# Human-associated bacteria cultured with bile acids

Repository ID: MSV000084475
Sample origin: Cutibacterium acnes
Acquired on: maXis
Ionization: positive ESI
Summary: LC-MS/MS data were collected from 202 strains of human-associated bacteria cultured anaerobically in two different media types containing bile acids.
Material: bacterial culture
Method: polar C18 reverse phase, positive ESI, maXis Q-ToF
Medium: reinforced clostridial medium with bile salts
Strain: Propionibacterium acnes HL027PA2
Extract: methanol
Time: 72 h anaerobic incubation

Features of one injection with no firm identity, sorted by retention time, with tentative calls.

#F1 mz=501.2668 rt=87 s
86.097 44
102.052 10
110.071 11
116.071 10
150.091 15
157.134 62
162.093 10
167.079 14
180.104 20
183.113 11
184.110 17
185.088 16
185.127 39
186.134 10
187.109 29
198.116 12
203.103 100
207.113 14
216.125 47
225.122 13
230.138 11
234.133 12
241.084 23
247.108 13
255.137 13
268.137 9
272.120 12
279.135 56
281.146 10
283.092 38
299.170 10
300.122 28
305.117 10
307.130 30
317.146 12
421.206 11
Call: C21H37N6O8+; most likely C21H36N6O8 as [M+H]+. No structure assigned. Confidence 0.84.
Peak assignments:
  317.146 C12H21N4O6+ loss of C9H16N2O2
  307.130 C15H19N2O5+ loss of C6H18N4O3
  283.092 C12H15N2O6+
  281.146 C9H21N4O6+
  279.135 C14H19N2O4+
  272.120 C6H18N5O7+
  255.137 C17H19O2+
  247.108 C13H15N2O3+
  234.133 C10H20NO5+
  230.138 C11H20NO4+
  216.125 C11H14N5+
  207.113 C11H15N2O2+
  203.103 C8H15N2O4+
  198.116 C13H14N2+•
  187.109 C8H15N2O3+
  183.113 C9H15N2O2+
  157.134 C8H17N2O+
  150.091 C9H12NO+
  116.071 C5H10NO2+
  110.071 C5H8N3+
  86.097 C5H12N+

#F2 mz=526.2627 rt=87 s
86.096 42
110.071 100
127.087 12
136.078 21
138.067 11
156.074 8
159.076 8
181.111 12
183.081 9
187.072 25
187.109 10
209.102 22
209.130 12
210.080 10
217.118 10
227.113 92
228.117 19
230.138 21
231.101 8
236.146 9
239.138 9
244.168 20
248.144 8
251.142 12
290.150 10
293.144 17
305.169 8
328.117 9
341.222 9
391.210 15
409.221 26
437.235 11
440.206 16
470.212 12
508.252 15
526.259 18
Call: [M+H]+ of C22H35N7O8; a weak lead is CC(C)CC(NC(=O)CNC(=O)C(N)CCC(=O)O)C(=O)NC(Cc1cnc[nH]1)C(=O)NC(C)C(=O)O or something close to it. Likely class: Polypeptides. Confidence 0.50.
Peak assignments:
  526.259 C22H36N7O8+ precursor
  508.252 C22H34N7O7+ loss of H2O
  440.206 C21H26N7O4+ loss of CH10O4
  437.235 C16H33N6O8+ loss of C6H3N
  290.150 C15H20N3O3+
  248.144 C18H18N+
  239.138 C12H19N2O3+
  231.101 C14H15O3+
  230.138 C11H20NO4+
  217.118 C9H17N2O4+
  209.102 C8H17O6+
  187.109 C8H15N2O3+
  187.072 C8H7N6+
  183.081 C13H11O+
  159.076 C6H11N2O3+
  138.067 C6H8N3O+
  127.087 C6H11N2O+
  110.071 C5H8N3+
  86.096 C5H12N+
Chance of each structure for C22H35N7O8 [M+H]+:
  CC(C)CC(NC(=O)CNC(=O)C(N)CCC(=O)O)C(=O)NC(Cc1cnc[nH]1)C(=O)NC(C)C(=O)O: 0.13
  not listed: 0.87

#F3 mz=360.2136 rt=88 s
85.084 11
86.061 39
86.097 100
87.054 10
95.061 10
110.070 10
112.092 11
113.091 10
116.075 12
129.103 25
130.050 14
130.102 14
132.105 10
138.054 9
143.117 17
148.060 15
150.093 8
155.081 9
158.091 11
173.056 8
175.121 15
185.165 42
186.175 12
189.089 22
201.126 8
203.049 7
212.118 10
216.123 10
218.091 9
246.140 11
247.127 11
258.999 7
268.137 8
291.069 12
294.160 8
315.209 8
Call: Best ion formula, uncertain: C16H30N3O6+. Confidence 0.61.
Peak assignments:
  216.123 C10H18NO4+ loss of C6H12N2O2
  212.118 C13H14N3+ loss of C3H16O6
  189.089 C10H11N3O+•
  185.165 C10H21N2O+ loss of C6H9NO5
  173.056 C6H9N2O4+ loss of C10H21NO2
  155.081 C7H11N2O2+
  148.060 C5H10NO4+
  143.117 C7H15N2O+
  138.054 C7H8NO2+
  130.050 C5H8NO3+
  95.061 C5H7N2+
  86.097 C5H12N+
Chance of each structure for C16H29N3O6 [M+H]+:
  Leu-Val-Glu, CC(C)CC(N)C(=O)NC(C(=O)NC(CCC(=O)O)C(=O)O)C(C)C: 0.19
  Ile-Val-Glu, CCC(C)C(N)C(=O)NC(C(=O)NC(CCC(=O)O)C(=O)O)C(C)C: 0.09
  Ile-Asp-Ile, CCC(C)C(N)C(=O)NC(CC(=O)O)C(=O)NC(C(=O)O)C(C)CC: 0.04
  Val-Ile-Glu, CCC(C)C(NC(=O)C(N)C(C)C)C(=O)NC(CCC(=O)O)C(=O)O: 0.03
  not listed: 0.65

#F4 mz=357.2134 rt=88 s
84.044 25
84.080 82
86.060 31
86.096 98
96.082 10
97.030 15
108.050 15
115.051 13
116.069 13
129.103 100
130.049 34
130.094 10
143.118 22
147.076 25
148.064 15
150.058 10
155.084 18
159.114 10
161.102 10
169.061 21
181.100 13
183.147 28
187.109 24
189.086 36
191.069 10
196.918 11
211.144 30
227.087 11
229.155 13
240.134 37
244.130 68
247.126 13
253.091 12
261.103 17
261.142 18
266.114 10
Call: Best ion formula, uncertain: C16H29N4O5+. Confidence 0.59.
Peak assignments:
  240.134 C11H18N3O3+ loss of C5H11NO2
  229.155 C11H21N2O3+ loss of C5H8N2O2
  211.144 C11H19N2O2+ loss of C5H10N2O3
  191.069 C11H11O3+ loss of C5H18N4O2
  189.086 C7H13N2O4+ loss of C9H16N2O
  187.109 C11H13N3+•
  181.100 C14H13+ loss of C2H16N4O5
  169.061 C7H9N2O3+ loss of C9H20N2O2
  161.102 C5H13N4O2+ loss of C11H16O3
  148.064 C8H8N2O+•
  147.076 C5H11N2O3+
  143.118 C7H15N2O+
  129.103 C6H13N2O+
  115.051 C4H7N2O2+
  96.082 C6H10N+
  86.096 C5H12N+
  86.060 C4H8NO+
  84.044 C4H6NO+
Chance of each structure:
  Lys-Asp-Ile, CCC(C)C(NC(=O)C(CC(=O)O)NC(=O)C(N)CCCCN)C(=O)O as [M+H-H2O]+: 0.14
  Pro-Ile-Gln, CCC(C)C(NC(=O)C1CCCN1)C(=O)NC(CCC(N)=O)C(=O)O as [M+H]+: 0.03
  not listed: 0.83

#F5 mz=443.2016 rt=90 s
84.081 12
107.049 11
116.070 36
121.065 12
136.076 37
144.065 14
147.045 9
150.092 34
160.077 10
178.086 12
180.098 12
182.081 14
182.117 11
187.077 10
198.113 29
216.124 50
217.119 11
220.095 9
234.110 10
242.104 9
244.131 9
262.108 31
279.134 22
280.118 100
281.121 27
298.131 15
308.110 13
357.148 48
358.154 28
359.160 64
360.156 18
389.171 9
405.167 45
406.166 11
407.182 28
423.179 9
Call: C20H31N2O9+; most likely C20H30N2O9 as [M+H]+. No structure assigned. Confidence 0.71.
Peak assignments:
  407.182 C20H27N2O7+ loss of 2 H2O
  389.171 C20H25N2O6+ loss of 3 H2O
  359.160 C19H23N2O5+ loss of CH8O4
  358.154 C19H22N2O5+•
  298.131 C17H18N2O3+•
  280.118 C14H18NO5+ loss of C6H13NO4
  279.134 C14H19N2O4+ loss of C6H12O5
  262.108 C14H16NO4+ loss of C6H15NO5
  217.119 C9H17N2O4+
  216.124 C13H16N2O+•
  198.113 C10H16NO3+
  182.117 C10H16NO2+
  182.081 C9H12NO3+
  178.086 C10H12NO2+
  150.092 C9H12NO+
  144.065 C6H10NO3+
  136.076 C8H10NO+
  121.065 C8H9O+
  116.070 C5H10NO2+
  107.049 C7H7O+
  84.081 C5H10N+
Chance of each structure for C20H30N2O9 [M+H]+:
  CC(C)C(NC(=O)C(Cc1ccc(O)cc1)NCC(=O)C(O)C(O)C(O)CO)C(=O)O (in silico): 0.06
  CC(C)C(NC(=O)C(Cc1ccc(O)cc1)NCC1(O)OC(CO)C(O)C1O)C(=O)O (in silico): 0.05
  not listed: 0.89

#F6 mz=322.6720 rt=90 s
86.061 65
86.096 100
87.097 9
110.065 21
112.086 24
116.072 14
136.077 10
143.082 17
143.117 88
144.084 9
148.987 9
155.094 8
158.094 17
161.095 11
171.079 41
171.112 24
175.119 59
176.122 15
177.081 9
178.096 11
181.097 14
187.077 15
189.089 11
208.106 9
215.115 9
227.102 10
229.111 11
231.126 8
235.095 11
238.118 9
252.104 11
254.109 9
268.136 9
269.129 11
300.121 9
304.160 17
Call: Low-mass fragments fit 86.096 C5H12N+, 86.061 C4H8NO+. Often a marker: 86.096 (leucine or isoleucine immonium); isomers are possible. No confident formula. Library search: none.

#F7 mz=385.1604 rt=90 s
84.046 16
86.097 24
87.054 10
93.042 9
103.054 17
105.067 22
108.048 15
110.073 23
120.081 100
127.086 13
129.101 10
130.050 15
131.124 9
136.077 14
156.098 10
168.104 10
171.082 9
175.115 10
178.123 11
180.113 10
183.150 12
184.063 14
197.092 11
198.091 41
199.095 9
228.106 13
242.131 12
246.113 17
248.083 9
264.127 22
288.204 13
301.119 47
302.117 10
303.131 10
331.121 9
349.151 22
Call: Best ion formula, uncertain: C17H25N2O8+. A better scan would help confirm this. Confidence 0.76.
Peak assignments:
  303.131 C13H21NO7+•
  301.119 C16H17N2O4+ loss of CH8O4
  246.113 C14H16NO3+ loss of C3H9NO5
  242.131 C16H18O2+•
  198.091 C13H12NO+ loss of C4H13NO7
  197.092 C9H13N2O3+ loss of C8H12O5
  184.063 C11H8N2O+•
  183.150 C10H19N2O+
  178.123 C11H16NO+
  130.050 C5H8NO3+
  127.086 C6H11N2O+
  120.081 C8H10N+
  103.054 C8H7+
  86.097 C5H12N+

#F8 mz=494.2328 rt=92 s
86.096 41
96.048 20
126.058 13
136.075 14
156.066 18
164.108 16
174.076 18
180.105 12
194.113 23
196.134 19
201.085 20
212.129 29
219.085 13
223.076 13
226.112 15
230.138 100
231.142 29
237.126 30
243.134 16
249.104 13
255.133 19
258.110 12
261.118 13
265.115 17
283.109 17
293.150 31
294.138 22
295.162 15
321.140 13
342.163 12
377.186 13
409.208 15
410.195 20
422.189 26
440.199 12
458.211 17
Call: Best ion formula, uncertain: C20H36N3O11+. A better scan would help confirm this. Confidence 0.71.
Peak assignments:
  458.211 C20H32N3O9+ loss of 2 H2O
  422.189 C17H30N2O10+•
  409.208 C18H33O10+ loss of C2H3N3O
  258.110 C12H18O6+•
  255.133 C12H19N2O4+
  243.134 C11H19N2O4+
  237.126 C15H15N3+•
  230.138 C11H20NO4+
  223.076 C15H11O2+
  196.134 C11H18NO2+
  194.113 C6H16N3O4+
  174.076 C7H12NO4+
  164.108 C10H14NO+
  156.066 C7H10NO3+
  136.075 C8H10NO+
  86.096 C5H12N+

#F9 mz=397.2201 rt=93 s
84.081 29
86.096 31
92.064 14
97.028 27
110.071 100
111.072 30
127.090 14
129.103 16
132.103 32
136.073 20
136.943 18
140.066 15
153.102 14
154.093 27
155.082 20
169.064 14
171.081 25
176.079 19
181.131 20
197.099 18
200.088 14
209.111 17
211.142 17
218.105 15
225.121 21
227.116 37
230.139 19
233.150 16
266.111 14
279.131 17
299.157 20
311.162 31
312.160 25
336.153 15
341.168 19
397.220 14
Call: Best ion formula, uncertain: C17H29N6O5+. A better scan would help confirm this. Confidence 0.70.
Peak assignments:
  397.220 C17H29N6O5+ precursor
  341.168 C14H23N5O5+•
  336.153 C14H20N6O4+•
  311.162 C16H19N6O+ loss of CH10O4
  279.131 C12H17N5O3+•
  266.111 C10H14N6O3+•
  227.116 C11H17NO4+•
  225.121 C9H15N5O2+•
  218.105 C12H14N2O2+•
  211.142 C9H17N5O+•
  181.131 C8H15N5+•
  171.081 C12H11O+
  169.064 C10H7N3+•
  155.082 C7H11N2O2+
  153.102 C8H13N2O+
  132.103 C6H14NO2+
  129.103 C6H13N2O+
  110.071 C5H8N3+
  97.028 C5H5O2+
  86.096 C5H12N+
  84.081 C5H10N+

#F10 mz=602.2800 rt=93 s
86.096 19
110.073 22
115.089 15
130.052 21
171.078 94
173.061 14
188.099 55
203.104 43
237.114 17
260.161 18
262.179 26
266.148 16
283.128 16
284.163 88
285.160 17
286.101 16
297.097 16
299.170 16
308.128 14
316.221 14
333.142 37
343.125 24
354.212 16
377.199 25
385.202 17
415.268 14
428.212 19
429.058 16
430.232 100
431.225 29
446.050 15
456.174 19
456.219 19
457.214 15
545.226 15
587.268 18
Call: C24H40N7O11+; most likely C24H39N7O11 as [M+H]+. No structure assigned. A better scan would help confirm this. Confidence 0.85.
Peak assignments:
  457.214 C16H33N4O11+ loss of C8H7N3
  308.128 C19H18NO3+
  285.160 C17H21N2O2+
  262.179 C16H24NO2+
  237.114 C14H13N4+
  130.052 C8H6N2+•
  86.096 C5H12N+

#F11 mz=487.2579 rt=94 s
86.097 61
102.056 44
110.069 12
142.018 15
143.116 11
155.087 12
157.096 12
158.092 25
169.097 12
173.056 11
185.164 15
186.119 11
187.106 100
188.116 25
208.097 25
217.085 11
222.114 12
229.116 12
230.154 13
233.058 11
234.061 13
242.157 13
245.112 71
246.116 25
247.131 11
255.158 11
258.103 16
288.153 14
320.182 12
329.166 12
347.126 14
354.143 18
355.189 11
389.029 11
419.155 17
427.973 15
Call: Low-mass fragments fit 158.092 C6H12N3O2+, 86.097 C5H12N+. Often a marker: 86.097 (leucine or isoleucine immonium); isomers are possible. No confident formula. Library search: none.

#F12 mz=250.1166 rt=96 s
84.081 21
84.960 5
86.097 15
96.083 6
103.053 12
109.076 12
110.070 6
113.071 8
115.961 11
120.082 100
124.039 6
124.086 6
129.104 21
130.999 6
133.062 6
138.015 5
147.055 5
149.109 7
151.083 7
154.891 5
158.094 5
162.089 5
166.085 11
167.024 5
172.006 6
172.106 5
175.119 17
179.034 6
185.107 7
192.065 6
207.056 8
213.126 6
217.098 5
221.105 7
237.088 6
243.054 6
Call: Best ion formula, uncertain: C10H17N3NaO3+. This ion alone may not settle the call.

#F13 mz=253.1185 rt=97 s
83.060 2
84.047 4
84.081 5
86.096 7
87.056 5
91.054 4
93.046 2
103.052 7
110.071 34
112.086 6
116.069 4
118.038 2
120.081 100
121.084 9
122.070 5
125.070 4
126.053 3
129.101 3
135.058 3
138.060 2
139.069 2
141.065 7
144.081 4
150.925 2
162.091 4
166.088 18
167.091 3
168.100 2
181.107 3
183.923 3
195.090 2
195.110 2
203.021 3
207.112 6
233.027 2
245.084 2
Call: [M+H]+ of C12H16N2O4; a weak lead is Ser-phe, NC(CO)C(=O)NC(Cc1ccccc1)C(=O)O or something close to it. Likely class: Carboxylic acids and derivatives. Confidence 0.63.
Peak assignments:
  207.112 C11H15N2O2+ loss of CH2O2
  144.081 C10H10N+ loss of C2H7NO4
  120.081 C8H10N+ loss of C4H7NO4
  86.096 C5H12N+ loss of C7H5NO4
  84.081 C5H10N+ loss of C7H7NO4
Chance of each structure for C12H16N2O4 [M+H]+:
  Ser-phe, NC(CO)C(=O)NC(Cc1ccccc1)C(=O)O: 0.63
  not listed: 0.37

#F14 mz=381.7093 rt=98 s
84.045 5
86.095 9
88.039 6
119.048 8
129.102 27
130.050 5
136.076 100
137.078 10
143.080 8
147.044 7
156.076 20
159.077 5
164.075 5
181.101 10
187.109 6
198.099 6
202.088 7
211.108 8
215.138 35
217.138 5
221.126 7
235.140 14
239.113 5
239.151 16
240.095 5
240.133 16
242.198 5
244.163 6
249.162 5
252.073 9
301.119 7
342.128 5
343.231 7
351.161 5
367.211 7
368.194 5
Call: Low-mass fragments fit 130.050 C5H8NO3+, 88.039 C3H6NO2+. No confident formula. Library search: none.

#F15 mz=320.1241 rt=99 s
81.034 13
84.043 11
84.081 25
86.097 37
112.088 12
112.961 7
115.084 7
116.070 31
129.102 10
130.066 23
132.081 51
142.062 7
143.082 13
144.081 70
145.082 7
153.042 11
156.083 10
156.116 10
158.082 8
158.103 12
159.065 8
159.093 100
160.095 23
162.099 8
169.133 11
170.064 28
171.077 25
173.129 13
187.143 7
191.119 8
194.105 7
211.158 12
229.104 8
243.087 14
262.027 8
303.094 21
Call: Composition C15H18N3O5+; not identified further. Likely class: Carboxylic acids and derivatives. Confidence 1.00.
Peak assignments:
  171.077 C7H11N2O3+ loss of C8H7NO2
  159.065 C7H11O4+ loss of C8H7N3O
  158.082 C7H12NO3+ loss of C8H6N2O2
  153.042 C7H7NO3+•
  144.081 C10H10N+ loss of C5H8N2O5
  143.082 C6H11N2O2+ loss of C9H7NO3
  132.081 C9H10N+ loss of C6H8N2O5
  129.102 C6H13N2O+ loss of C9H5NO4
  116.070 C5H10NO2+
  86.097 C5H12N+
  84.081 C5H10N+
  81.034 C5H5O+

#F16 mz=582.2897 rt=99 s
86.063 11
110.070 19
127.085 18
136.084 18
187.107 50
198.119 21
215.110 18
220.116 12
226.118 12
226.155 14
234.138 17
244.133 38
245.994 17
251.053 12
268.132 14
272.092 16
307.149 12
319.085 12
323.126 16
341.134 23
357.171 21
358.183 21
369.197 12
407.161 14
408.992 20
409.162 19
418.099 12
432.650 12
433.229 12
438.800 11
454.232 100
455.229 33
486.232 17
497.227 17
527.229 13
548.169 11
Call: Best ion formula, uncertain: C25H40N7O9+. A better scan would help confirm this. Confidence 0.60.
Peak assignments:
  454.232 C20H32N5O7+ loss of C5H8N2O2
  433.229 C18H33N4O8+ loss of C7H7N3O
  409.162 C19H25N2O8+ loss of C6H15N5O
  341.134 C15H21N2O7+
  268.132 C17H18NO2+
  251.053 C8H7N6O4+
  244.133 C15H18NO2+
  226.155 C11H20N3O2+
  226.118 C10H16N3O3+
  187.107 C8H15N2O3+
